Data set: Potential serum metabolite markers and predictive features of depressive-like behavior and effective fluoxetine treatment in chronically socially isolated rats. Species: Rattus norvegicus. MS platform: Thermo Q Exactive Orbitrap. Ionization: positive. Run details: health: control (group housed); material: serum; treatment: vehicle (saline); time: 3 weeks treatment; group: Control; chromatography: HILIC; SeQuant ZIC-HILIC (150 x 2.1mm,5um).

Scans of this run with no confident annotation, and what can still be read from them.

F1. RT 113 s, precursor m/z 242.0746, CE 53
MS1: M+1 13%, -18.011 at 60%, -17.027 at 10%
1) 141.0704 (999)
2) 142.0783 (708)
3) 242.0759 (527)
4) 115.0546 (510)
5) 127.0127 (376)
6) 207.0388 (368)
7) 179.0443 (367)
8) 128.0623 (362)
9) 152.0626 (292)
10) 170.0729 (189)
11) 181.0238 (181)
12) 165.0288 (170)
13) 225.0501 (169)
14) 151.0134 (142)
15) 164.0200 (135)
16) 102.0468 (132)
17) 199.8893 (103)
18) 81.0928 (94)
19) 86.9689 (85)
[M+H]+ of C12H14ClNO2; best candidate, uncertain: Hydroxynorketamine, NC1(c2ccccc2Cl)CCCC(O)C1=O. The selected precursor is its M+2 isotope peak. (p = 0.55)

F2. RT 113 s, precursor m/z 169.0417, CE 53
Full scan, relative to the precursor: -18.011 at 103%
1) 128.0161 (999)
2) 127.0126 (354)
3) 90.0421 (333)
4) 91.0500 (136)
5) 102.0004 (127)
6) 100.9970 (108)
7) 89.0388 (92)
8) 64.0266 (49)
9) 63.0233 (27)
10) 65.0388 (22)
Best ion formula, uncertain: C9H10ClO+. This ion alone may not settle the call. Much of the strong signal is not assigned to this ion.

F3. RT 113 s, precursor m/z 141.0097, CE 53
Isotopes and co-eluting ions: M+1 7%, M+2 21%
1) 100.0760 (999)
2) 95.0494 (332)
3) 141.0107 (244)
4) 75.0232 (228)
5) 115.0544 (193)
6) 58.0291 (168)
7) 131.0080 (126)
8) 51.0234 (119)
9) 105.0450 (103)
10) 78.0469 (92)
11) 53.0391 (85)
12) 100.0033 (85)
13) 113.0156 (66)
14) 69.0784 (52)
Best ion formula, uncertain: C7H6ClO+. This spectrum alone may not be enough to confirm it. Much of the strong signal is not assigned to this ion.

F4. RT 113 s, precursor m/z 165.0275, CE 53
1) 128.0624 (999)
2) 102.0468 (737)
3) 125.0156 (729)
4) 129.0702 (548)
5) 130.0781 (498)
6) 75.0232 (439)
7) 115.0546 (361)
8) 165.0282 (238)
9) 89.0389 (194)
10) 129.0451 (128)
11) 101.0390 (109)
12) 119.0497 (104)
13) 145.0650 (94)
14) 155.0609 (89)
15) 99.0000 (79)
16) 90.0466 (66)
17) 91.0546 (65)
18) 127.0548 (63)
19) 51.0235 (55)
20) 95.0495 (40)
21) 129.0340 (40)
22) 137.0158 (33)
C10H8Cl+; most likely C10H7Cl as [M+H]+. No structure assigned. The selected precursor is its M+2 isotope peak. (p = 0.85) The spectrum may be mixed.

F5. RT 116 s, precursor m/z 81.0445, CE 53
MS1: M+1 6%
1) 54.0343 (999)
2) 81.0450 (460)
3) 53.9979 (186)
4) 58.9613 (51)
C4H5N2+; most likely C4H4N2 as [M+H]+. No structure assigned. (p = 0.86).
Chance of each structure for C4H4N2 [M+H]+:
- Pyrimidine, c1cncnc1 0.14
- Pyridazine, c1ccnnc1 0.10
- cyclobut-3-ene-1,2-diimine, N=c1ccc1=N 0.06
- Pyrazine, c1cnccn1 0.06
- none of these 0.64

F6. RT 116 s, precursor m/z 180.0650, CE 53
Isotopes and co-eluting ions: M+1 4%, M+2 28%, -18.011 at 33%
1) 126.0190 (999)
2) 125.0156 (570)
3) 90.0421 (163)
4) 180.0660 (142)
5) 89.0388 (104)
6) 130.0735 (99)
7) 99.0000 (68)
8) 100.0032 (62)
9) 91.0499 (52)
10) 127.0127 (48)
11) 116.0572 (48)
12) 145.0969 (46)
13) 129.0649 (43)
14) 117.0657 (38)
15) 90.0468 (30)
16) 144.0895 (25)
Ion formula C11H12Cl+; adduct and structure open. The selected precursor is its M+1 isotope peak.

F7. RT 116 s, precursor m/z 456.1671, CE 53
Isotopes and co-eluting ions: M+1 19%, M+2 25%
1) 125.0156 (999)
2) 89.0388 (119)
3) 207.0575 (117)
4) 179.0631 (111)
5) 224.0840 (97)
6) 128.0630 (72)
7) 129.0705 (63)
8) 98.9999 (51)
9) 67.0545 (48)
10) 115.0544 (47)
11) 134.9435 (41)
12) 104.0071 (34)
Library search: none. Candidate ion formulas, none certain: C24H27ClN3O4+, score 0.30.

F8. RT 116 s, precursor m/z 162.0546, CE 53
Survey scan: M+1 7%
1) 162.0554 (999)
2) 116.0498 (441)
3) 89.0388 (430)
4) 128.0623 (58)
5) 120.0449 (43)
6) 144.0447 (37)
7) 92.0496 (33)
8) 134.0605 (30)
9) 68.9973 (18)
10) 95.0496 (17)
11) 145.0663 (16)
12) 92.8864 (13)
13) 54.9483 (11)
[M+H]+ of C9H7NO2; best candidate, uncertain: 2,4-Quinolinediol, Oc1cc(O)c2ccccc2n1. Class: Quinolines and derivatives. (p = 0.62).
Chance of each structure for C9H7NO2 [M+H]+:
- 2,4-Quinolinediol, Oc1cc(O)c2ccccc2n1 0.62
- 2,8-Quinolinediol, O=c1ccc2cccc(O)c2[nH]1 0.04
- none of these 0.34
